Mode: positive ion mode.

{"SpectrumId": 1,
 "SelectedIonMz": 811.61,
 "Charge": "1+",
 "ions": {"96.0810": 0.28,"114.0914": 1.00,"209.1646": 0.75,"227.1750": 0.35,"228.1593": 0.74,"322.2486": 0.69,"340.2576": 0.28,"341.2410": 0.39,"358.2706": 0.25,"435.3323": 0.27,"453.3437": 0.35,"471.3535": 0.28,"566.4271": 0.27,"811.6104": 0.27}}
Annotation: Ion C42H80N7O8+, likely [M+H]+ of C42H79N7O8; structure open. The selected precursor is its M+1 isotope peak. (p = 0.71). RT 2.2 min.

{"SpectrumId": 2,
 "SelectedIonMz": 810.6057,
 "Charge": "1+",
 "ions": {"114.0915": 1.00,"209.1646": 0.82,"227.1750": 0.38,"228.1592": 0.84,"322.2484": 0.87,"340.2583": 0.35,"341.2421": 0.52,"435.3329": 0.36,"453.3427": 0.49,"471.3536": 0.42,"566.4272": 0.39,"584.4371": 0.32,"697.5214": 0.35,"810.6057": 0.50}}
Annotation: Small ions: 114.0915 C6H12NO+. Formula: undetermined. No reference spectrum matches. RT 2.1 min.

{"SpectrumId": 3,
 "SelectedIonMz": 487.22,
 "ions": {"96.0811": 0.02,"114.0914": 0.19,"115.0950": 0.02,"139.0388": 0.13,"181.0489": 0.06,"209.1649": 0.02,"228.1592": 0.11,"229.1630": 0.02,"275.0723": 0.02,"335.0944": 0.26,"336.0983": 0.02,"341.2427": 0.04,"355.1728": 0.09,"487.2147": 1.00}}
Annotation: Small ions: 139.0388 C7H7O3+, 114.0914 C6H12NO+, 96.0811 C6H10N+. Formula: undetermined. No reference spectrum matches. RT 2.1 min.

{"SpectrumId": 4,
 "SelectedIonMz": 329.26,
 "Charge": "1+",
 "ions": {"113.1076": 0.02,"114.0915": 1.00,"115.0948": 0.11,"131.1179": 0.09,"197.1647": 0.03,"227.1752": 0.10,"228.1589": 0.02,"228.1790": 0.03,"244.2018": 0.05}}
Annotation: Small ions: 131.1179 C6H15N2O+, 114.0915 C6H12NO+. Formula: undetermined. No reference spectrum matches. RT 2.2 min.

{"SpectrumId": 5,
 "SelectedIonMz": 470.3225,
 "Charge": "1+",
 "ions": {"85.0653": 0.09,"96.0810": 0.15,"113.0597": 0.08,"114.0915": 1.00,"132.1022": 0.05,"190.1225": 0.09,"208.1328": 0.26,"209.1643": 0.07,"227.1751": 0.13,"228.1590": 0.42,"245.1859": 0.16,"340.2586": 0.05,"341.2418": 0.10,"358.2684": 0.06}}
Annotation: Small ions: 132.1022 C6H14NO2+, 114.0915 C6H12NO+, 113.0597 C6H9O2+, 96.0810 C6H10N+, 85.0653 C5H9O+. Formula: undetermined. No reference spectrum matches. RT 2.2 min.

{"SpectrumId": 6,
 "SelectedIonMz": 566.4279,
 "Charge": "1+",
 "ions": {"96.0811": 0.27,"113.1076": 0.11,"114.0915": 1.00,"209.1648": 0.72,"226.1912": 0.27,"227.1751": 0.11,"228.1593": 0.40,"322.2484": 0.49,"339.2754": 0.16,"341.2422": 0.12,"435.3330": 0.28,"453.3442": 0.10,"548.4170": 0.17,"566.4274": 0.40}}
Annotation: Small ions: 114.0915 C6H12NO+, 113.1076 C6H13N2+, 96.0811 C6H10N+. Formula: undetermined. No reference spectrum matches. RT 2.1 min.

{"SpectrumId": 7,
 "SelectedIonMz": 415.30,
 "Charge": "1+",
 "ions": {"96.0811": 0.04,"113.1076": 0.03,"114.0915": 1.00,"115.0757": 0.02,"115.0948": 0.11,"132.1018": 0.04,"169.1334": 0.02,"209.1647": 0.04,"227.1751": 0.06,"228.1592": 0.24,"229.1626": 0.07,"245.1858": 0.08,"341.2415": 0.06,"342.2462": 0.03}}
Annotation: Ion C21H40N3O5+, likely [M+H]+ of C21H39N3O5; structure open. The selected precursor is its M+1 isotope peak. (p = 0.71). RT 2.1 min.

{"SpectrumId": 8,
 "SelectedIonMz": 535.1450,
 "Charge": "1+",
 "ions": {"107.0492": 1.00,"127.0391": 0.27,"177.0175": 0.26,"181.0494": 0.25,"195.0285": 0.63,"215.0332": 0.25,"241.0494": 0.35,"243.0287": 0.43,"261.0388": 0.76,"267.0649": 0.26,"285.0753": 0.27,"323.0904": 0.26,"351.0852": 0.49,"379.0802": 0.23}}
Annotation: Small ions: 127.0391 C6H7O3+, 107.0492 C7H7O+. Formula: undetermined. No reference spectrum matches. RT 2.2 min.

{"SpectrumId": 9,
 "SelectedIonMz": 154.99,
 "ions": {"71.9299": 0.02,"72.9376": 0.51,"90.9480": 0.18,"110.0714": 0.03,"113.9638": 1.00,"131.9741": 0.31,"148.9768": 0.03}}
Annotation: Likely inorganic or metal-containing ion. (p = 0.80). RT 2.2 min.

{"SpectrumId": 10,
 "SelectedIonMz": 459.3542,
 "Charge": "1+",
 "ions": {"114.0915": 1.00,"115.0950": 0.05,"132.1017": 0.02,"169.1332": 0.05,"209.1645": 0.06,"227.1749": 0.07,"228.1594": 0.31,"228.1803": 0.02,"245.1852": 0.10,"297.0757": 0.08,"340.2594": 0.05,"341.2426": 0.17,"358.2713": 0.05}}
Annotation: Small ions: 114.0915 C6H12NO+. Formula: undetermined. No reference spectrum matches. RT 2.1 min.

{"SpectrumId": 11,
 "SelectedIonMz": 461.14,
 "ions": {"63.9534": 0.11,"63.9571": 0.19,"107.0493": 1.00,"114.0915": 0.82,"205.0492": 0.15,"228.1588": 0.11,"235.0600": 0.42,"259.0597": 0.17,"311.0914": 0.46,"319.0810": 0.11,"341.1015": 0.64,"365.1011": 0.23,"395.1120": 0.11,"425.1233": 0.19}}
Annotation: Likely metal adduct ion. (p = 0.51). RT 2.1 min.

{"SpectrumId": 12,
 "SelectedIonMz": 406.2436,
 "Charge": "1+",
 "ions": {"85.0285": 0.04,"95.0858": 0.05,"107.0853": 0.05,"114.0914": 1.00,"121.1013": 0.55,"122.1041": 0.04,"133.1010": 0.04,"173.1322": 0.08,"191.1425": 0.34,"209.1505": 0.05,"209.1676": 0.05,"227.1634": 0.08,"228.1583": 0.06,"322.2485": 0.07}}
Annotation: Small ions: 173.1322 C13H17+, 114.0914 C6H12NO+, 107.0853 C8H11+. Formula: undetermined. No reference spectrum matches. RT 2.1 min.

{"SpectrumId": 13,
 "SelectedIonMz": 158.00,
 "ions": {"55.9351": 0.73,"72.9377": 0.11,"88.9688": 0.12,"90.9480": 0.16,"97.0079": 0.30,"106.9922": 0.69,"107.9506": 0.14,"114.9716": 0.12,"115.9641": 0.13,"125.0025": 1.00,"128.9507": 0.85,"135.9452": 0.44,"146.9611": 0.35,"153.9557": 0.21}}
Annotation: Likely inorganic or metal-containing ion. (p = 0.80). RT 2.1 min.

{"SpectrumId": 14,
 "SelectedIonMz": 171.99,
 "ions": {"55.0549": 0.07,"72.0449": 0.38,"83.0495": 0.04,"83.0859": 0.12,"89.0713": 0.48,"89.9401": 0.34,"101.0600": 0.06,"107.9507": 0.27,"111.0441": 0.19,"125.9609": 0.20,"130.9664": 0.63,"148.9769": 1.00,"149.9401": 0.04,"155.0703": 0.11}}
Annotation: Likely inorganic or metal-containing ion. (p = 0.80). RT 2.1 min.

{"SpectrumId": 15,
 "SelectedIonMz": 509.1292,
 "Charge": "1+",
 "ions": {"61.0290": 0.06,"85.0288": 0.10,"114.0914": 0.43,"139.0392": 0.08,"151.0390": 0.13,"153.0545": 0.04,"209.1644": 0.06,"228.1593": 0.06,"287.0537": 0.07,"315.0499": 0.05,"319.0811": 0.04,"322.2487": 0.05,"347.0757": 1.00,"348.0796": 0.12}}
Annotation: Small ions: 139.0392 C7H7O3+, 114.0914 C6H12NO+, 85.0288 C4H5O2+, 61.0290 C2H5O2+. Formula: undetermined. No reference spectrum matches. RT 2.2 min.

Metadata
Organism or sample type: Euphorbiaceae
MS platform: Q-Exactive Plus
Preparation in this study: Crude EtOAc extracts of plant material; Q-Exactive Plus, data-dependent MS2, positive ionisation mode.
Material: plant crude extract
Setting: New Caledonia
Extract: ethyl acetate
Method: Q-Exactive Plus, ddMS2, positive mode
Title: New Caledonian Euphorbiaceae part1
